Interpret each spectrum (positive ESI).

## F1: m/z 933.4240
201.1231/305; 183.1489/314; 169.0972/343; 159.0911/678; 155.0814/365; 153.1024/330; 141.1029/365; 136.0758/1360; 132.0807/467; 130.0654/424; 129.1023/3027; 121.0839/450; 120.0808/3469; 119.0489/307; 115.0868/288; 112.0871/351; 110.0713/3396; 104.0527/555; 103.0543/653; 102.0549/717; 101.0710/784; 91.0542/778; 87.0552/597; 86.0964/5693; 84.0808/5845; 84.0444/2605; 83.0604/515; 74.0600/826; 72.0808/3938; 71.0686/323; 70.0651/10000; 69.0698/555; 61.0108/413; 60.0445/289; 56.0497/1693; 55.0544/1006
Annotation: Low-mass fragments fit 159.0911 C10H11N2+, 110.0713 C5H8N3+, 103.0543 C8H7+, 102.0549 C4H8NO2+, 101.0710 C4H9N2O+, 91.0542 C7H7+, 87.0552 C3H7N2O+, 86.0964 C5H12N+, 84.0808 C5H10N+, 84.0444 C4H6NO+, 83.0604 C4H7N2+, 74.0600 C3H8NO+, 72.0808 C4H10N+, 70.0651 C4H8N+, 69.0698 C5H9+, 56.0497 C3H6N+, 55.0544 C4H7+. Commonly read as 110.0713 (histidine immonium), 86.0964 (leucine or isoleucine immonium), 84.0808 (lysine or pipecolate immonium), though other structures fit. RT 315 s.

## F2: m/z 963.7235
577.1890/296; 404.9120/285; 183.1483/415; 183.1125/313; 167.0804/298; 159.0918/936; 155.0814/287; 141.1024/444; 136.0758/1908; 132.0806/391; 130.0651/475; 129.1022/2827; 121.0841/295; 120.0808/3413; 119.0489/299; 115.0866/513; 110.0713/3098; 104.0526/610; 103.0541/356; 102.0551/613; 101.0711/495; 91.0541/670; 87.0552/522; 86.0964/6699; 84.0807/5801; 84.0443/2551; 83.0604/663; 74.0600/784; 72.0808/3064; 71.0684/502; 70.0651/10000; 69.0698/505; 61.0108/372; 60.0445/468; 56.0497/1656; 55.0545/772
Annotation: Low-mass fragments fit 159.0918 C10H11N2+, 115.0866 C5H11N2O+, 110.0713 C5H8N3+, 102.0551 C4H8NO2+, 91.0541 C7H7+, 87.0552 C3H7N2O+, 86.0964 C5H12N+, 84.0807 C5H10N+, 84.0443 C4H6NO+, 83.0604 C4H7N2+, 74.0600 C3H8NO+, 72.0808 C4H10N+, 70.0651 C4H8N+, 69.0698 C5H9+, 56.0497 C3H6N+, 55.0545 C4H7+. Commonly read as 110.0713 (histidine immonium), 86.0964 (leucine or isoleucine immonium), 84.0807 (lysine or pipecolate immonium), though other structures fit. RT 316 s.

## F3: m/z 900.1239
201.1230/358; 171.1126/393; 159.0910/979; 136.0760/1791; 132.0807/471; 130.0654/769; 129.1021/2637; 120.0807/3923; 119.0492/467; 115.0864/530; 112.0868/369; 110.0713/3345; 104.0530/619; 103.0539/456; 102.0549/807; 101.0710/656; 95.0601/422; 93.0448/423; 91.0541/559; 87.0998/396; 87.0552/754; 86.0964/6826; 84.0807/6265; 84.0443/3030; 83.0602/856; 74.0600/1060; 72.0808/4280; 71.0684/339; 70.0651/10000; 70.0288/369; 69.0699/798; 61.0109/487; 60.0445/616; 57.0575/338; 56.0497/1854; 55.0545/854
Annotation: Low-mass fragments fit 159.0910 C10H11N2+, 130.0654 C9H8N+, 115.0864 C5H11N2O+, 110.0713 C5H8N3+, 102.0549 C4H8NO2+, 101.0710 C4H9N2O+, 91.0541 C7H7+, 87.0552 C3H7N2O+, 86.0964 C5H12N+, 84.0807 C5H10N+, 84.0443 C4H6NO+, 83.0602 C4H7N2+, 74.0600 C3H8NO+, 72.0808 C4H10N+, 70.0651 C4H8N+, 69.0699 C5H9+, 60.0445 C2H6NO+, 56.0497 C3H6N+, 55.0545 C4H7+. Commonly read as 110.0713 (histidine immonium), 86.0964 (leucine or isoleucine immonium), 84.0807 (lysine or pipecolate immonium), though other structures fit. RT 317 s.

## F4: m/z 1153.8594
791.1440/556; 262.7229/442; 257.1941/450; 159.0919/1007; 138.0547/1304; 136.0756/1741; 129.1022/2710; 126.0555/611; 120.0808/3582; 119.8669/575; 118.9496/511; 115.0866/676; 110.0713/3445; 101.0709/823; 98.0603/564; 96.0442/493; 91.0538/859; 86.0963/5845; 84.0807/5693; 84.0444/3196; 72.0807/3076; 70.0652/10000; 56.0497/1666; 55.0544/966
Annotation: Low-mass fragments fit 159.0919 C10H11N2+, 138.0547 C7H8NO2+, 126.0555 C6H8NO2+, 115.0866 C5H11N2O+, 110.0713 C5H8N3+, 101.0709 C4H9N2O+, 98.0603 C5H8NO+, 91.0538 C7H7+, 86.0963 C5H12N+, 84.0807 C5H10N+, 84.0444 C4H6NO+, 72.0807 C4H10N+, 70.0652 C4H8N+, 56.0497 C3H6N+, 55.0544 C4H7+. Commonly read as 110.0713 (histidine immonium), 86.0963 (leucine or isoleucine immonium), 84.0807 (lysine or pipecolate immonium), though other structures fit. RT 316 s.

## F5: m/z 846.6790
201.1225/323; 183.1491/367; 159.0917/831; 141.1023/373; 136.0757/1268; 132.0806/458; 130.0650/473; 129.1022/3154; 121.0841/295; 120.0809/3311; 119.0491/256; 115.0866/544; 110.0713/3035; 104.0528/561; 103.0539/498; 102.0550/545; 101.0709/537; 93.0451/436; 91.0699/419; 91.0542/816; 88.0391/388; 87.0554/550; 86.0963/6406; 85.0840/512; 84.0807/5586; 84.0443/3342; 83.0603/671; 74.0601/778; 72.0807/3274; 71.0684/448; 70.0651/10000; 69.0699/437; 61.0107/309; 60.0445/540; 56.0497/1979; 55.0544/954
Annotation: Low-mass fragments fit 159.0917 C10H11N2+, 115.0866 C5H11N2O+, 110.0713 C5H8N3+, 102.0550 C4H8NO2+, 101.0709 C4H9N2O+, 91.0542 C7H7+, 87.0554 C3H7N2O+, 86.0963 C5H12N+, 84.0807 C5H10N+, 84.0443 C4H6NO+, 83.0603 C4H7N2+, 74.0601 C3H8NO+, 72.0807 C4H10N+, 70.0651 C4H8N+, 60.0445 C2H6NO+, 56.0497 C3H6N+, 55.0544 C4H7+. Commonly read as 110.0713 (histidine immonium), 86.0963 (leucine or isoleucine immonium), 84.0807 (lysine or pipecolate immonium), though other structures fit. RT 315 s.

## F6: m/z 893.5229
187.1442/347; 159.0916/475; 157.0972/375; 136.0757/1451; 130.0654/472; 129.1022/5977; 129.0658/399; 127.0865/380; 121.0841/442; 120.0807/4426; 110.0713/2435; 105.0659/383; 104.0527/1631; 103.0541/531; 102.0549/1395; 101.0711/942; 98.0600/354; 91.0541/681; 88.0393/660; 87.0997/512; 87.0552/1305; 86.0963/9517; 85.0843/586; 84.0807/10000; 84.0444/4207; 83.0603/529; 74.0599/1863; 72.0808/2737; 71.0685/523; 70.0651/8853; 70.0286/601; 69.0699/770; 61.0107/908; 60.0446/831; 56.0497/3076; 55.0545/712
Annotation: Best ion formula, uncertain: C47H70N7O10+. The selected precursor is its M+1 isotope peak. RT 313 s.

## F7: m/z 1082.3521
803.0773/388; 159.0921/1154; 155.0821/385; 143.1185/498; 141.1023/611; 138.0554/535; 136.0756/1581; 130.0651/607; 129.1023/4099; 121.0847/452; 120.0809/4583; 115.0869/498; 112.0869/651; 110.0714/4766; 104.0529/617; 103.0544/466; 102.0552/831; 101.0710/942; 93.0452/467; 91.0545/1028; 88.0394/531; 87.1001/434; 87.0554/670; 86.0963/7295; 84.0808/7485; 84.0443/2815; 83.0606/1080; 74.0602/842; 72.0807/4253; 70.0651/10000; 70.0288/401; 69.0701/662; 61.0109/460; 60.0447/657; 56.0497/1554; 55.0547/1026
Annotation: Low-mass fragments fit 159.0921 C10H11N2+, 141.1023 C7H13N2O+, 138.0554 C7H8NO2+, 130.0651 C9H8N+, 112.0869 C5H10N3+, 110.0714 C5H8N3+, 102.0552 C4H8NO2+, 101.0710 C4H9N2O+, 91.0545 C7H7+, 88.0394 C3H6NO2+, 87.0554 C3H7N2O+, 86.0963 C5H12N+, 84.0808 C5H10N+, 84.0443 C4H6NO+, 83.0606 C4H7N2+, 74.0602 C3H8NO+, 72.0807 C4H10N+, 70.0651 C4H8N+, 69.0701 C5H9+, 60.0447 C2H6NO+, 56.0497 C3H6N+, 55.0547 C4H7+. Commonly read as 110.0714 (histidine immonium), 86.0963 (leucine or isoleucine immonium), 84.0808 (lysine or pipecolate immonium), though other structures fit. RT 314 s.

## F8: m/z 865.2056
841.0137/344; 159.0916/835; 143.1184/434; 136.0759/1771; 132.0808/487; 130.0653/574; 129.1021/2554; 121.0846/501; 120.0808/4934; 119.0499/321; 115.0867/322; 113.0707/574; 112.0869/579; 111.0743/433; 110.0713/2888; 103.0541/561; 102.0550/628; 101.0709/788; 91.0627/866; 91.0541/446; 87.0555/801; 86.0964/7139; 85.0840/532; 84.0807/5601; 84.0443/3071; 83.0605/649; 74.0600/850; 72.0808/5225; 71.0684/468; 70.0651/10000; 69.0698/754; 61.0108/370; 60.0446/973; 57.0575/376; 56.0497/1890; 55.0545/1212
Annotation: Low-mass fragments fit 159.0916 C10H11N2+, 130.0653 C9H8N+, 113.0707 C5H9N2O+, 112.0869 C5H10N3+, 110.0713 C5H8N3+, 103.0541 C8H7+, 102.0550 C4H8NO2+, 101.0709 C4H9N2O+, 87.0555 C3H7N2O+, 86.0964 C5H12N+, 84.0807 C5H10N+, 84.0443 C4H6NO+, 83.0605 C4H7N2+, 74.0600 C3H8NO+, 72.0808 C4H10N+, 70.0651 C4H8N+, 69.0698 C5H9+, 60.0446 C2H6NO+, 56.0497 C3H6N+, 55.0545 C4H7+. Commonly read as 110.0713 (histidine immonium), 86.0964 (leucine or isoleucine immonium), 84.0807 (lysine or pipecolate immonium), though other structures fit. RT 316 s.

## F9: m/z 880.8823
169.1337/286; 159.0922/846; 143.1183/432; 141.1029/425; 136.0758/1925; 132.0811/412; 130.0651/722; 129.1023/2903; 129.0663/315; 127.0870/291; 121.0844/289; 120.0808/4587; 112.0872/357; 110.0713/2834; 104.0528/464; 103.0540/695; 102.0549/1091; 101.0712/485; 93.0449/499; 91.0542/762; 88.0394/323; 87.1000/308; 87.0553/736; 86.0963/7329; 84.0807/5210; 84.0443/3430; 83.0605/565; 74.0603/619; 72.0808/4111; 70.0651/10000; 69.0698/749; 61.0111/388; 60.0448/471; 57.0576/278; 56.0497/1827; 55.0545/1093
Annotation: Low-mass fragments fit 159.0922 C10H11N2+, 130.0651 C9H8N+, 110.0713 C5H8N3+, 103.0540 C8H7+, 102.0549 C4H8NO2+, 91.0542 C7H7+, 87.0553 C3H7N2O+, 86.0963 C5H12N+, 84.0807 C5H10N+, 84.0443 C4H6NO+, 83.0605 C4H7N2+, 74.0603 C3H8NO+, 72.0808 C4H10N+, 70.0651 C4H8N+, 69.0698 C5H9+, 56.0497 C3H6N+, 55.0545 C4H7+. Commonly read as 110.0713 (histidine immonium), 86.0963 (leucine or isoleucine immonium), 84.0807 (lysine or pipecolate immonium), though other structures fit. RT 315 s.

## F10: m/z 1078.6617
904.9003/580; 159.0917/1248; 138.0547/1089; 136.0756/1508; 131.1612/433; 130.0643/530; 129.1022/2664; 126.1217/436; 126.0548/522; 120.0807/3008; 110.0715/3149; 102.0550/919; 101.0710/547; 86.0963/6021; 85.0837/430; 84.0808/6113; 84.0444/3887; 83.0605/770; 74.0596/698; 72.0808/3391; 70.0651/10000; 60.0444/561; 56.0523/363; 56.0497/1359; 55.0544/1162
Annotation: Low-mass fragments fit 159.0917 C10H11N2+, 138.0547 C7H8NO2+, 126.0548 C6H8NO2+, 110.0715 C5H8N3+, 102.0550 C4H8NO2+, 101.0710 C4H9N2O+, 86.0963 C5H12N+, 84.0808 C5H10N+, 84.0444 C4H6NO+, 83.0605 C4H7N2+, 74.0596 C3H8NO+, 72.0808 C4H10N+, 70.0651 C4H8N+, 60.0444 C2H6NO+, 56.0497 C3H6N+, 55.0544 C4H7+. Commonly read as 110.0715 (histidine immonium), 86.0963 (leucine or isoleucine immonium), 84.0808 (lysine or pipecolate immonium), though other structures fit. RT 316 s.

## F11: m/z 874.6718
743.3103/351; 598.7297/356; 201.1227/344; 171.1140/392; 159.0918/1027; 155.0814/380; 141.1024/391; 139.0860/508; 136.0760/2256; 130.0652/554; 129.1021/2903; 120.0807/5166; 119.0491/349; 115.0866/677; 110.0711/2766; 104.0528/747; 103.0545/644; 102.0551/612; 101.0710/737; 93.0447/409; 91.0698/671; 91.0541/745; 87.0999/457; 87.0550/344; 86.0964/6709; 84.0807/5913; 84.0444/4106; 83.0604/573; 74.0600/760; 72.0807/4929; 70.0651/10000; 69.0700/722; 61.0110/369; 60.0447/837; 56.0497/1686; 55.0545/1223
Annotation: Low-mass fragments fit 159.0918 C10H11N2+, 130.0652 C9H8N+, 115.0866 C5H11N2O+, 110.0711 C5H8N3+, 103.0545 C8H7+, 102.0551 C4H8NO2+, 101.0710 C4H9N2O+, 91.0541 C7H7+, 86.0964 C5H12N+, 84.0807 C5H10N+, 84.0444 C4H6NO+, 83.0604 C4H7N2+, 74.0600 C3H8NO+, 72.0807 C4H10N+, 70.0651 C4H8N+, 69.0700 C5H9+, 60.0447 C2H6NO+, 56.0497 C3H6N+, 55.0545 C4H7+. Commonly read as 110.0711 (histidine immonium), 86.0964 (leucine or isoleucine immonium), 84.0807 (lysine or pipecolate immonium), though other structures fit. RT 317 s.

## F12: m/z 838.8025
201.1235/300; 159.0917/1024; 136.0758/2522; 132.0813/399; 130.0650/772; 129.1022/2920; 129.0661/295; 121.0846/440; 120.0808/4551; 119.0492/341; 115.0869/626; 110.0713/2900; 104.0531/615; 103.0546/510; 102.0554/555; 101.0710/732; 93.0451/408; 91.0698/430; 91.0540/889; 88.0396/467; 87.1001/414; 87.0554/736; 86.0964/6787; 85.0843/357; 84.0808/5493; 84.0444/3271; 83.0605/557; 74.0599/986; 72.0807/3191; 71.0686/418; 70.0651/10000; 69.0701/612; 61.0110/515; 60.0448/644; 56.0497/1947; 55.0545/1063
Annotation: Low-mass fragments fit 159.0917 C10H11N2+, 130.0650 C9H8N+, 115.0869 C5H11N2O+, 110.0713 C5H8N3+, 103.0546 C8H7+, 102.0554 C4H8NO2+, 101.0710 C4H9N2O+, 91.0540 C7H7+, 87.0554 C3H7N2O+, 86.0964 C5H12N+, 84.0808 C5H10N+, 84.0444 C4H6NO+, 83.0605 C4H7N2+, 74.0599 C3H8NO+, 72.0807 C4H10N+, 70.0651 C4H8N+, 69.0701 C5H9+, 60.0448 C2H6NO+, 56.0497 C3H6N+, 55.0545 C4H7+. Commonly read as 110.0713 (histidine immonium), 86.0964 (leucine or isoleucine immonium), 84.0808 (lysine or pipecolate immonium), though other structures fit. RT 314 s.

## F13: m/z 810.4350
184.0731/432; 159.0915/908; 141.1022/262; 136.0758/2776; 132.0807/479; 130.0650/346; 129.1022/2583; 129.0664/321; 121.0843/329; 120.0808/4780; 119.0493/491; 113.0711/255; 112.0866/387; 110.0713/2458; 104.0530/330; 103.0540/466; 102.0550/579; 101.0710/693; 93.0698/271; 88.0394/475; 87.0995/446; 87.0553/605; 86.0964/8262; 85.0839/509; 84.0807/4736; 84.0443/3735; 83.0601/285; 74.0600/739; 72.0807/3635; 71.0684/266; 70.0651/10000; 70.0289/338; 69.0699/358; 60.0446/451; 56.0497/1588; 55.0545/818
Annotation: Low-mass fragments fit 159.0915 C10H11N2+, 110.0713 C5H8N3+, 102.0550 C4H8NO2+, 101.0710 C4H9N2O+, 87.0553 C3H7N2O+, 86.0964 C5H12N+, 84.0807 C5H10N+, 84.0443 C4H6NO+, 74.0600 C3H8NO+, 72.0807 C4H10N+, 70.0651 C4H8N+, 56.0497 C3H6N+, 55.0545 C4H7+. Commonly read as 110.0713 (histidine immonium), 84.0807 (lysine or pipecolate immonium), 84.0443 (glutamate or glutamine fragment), though other structures fit. RT 317 s.

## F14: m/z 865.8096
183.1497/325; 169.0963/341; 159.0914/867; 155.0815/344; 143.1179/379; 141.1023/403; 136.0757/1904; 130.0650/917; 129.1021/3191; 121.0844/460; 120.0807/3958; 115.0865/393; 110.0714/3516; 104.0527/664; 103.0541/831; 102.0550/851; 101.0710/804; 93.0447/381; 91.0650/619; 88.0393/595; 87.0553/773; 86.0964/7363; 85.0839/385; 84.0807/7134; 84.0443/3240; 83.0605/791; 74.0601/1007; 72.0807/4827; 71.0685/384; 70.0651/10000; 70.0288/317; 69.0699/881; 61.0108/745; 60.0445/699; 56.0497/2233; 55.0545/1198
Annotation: Low-mass fragments fit 159.0914 C10H11N2+, 130.0650 C9H8N+, 110.0714 C5H8N3+, 103.0541 C8H7+, 102.0550 C4H8NO2+, 101.0710 C4H9N2O+, 88.0393 C3H6NO2+, 87.0553 C3H7N2O+, 86.0964 C5H12N+, 84.0807 C5H10N+, 84.0443 C4H6NO+, 83.0605 C4H7N2+, 74.0601 C3H8NO+, 72.0807 C4H10N+, 70.0651 C4H8N+, 69.0699 C5H9+, 60.0445 C2H6NO+, 56.0497 C3H6N+, 55.0545 C4H7+. Commonly read as 110.0714 (histidine immonium), 86.0964 (leucine or isoleucine immonium), 84.0807 (lysine or pipecolate immonium), though other structures fit. RT 314 s.

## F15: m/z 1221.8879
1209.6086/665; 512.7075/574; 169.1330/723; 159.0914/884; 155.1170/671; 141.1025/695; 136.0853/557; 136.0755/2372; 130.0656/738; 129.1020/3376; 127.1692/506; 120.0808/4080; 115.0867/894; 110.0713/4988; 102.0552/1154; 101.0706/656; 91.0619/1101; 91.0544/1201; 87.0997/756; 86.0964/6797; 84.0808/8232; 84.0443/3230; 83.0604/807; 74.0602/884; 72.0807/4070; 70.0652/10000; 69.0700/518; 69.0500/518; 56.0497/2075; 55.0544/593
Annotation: Low-mass fragments fit 159.0914 C10H11N2+, 141.1025 C7H13N2O+, 130.0656 C9H8N+, 115.0867 C5H11N2O+, 110.0713 C5H8N3+, 102.0552 C4H8NO2+, 101.0706 C4H9N2O+, 91.0544 C7H7+, 86.0964 C5H12N+, 84.0808 C5H10N+, 84.0443 C4H6NO+, 83.0604 C4H7N2+, 74.0602 C3H8NO+, 72.0807 C4H10N+, 70.0652 C4H8N+, 69.0700 C5H9+, 56.0497 C3H6N+, 55.0544 C4H7+. Commonly read as 110.0713 (histidine immonium), 86.0964 (leucine or isoleucine immonium), 84.0808 (lysine or pipecolate immonium), though other structures fit. RT 314 s.

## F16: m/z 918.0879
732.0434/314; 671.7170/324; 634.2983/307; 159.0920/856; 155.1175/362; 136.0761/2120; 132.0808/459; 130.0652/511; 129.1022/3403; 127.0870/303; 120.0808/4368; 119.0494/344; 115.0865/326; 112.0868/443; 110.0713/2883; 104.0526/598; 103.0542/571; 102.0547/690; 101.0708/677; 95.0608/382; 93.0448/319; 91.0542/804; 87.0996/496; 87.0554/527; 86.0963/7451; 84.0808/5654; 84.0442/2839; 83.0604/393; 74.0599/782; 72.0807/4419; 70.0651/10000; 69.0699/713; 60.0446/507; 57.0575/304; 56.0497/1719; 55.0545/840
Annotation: Low-mass fragments fit 159.0920 C10H11N2+, 130.0652 C9H8N+, 110.0713 C5H8N3+, 103.0542 C8H7+, 102.0547 C4H8NO2+, 101.0708 C4H9N2O+, 91.0542 C7H7+, 87.0554 C3H7N2O+, 86.0963 C5H12N+, 84.0808 C5H10N+, 84.0442 C4H6NO+, 74.0599 C3H8NO+, 72.0807 C4H10N+, 70.0651 C4H8N+, 69.0699 C5H9+, 60.0446 C2H6NO+, 56.0497 C3H6N+, 55.0545 C4H7+. Commonly read as 110.0713 (histidine immonium), 86.0963 (leucine or isoleucine immonium), 84.0808 (lysine or pipecolate immonium), though other structures fit. RT 316 s.

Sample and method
Species: Mus musculus
Instrument: Q Exactive
Study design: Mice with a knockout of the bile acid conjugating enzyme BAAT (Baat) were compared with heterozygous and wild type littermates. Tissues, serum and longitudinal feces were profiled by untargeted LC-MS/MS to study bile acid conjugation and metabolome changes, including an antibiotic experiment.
Sample metadata: material: liver; extract: 70% methanol
Dataset: BAAT knockout mouse metabolome
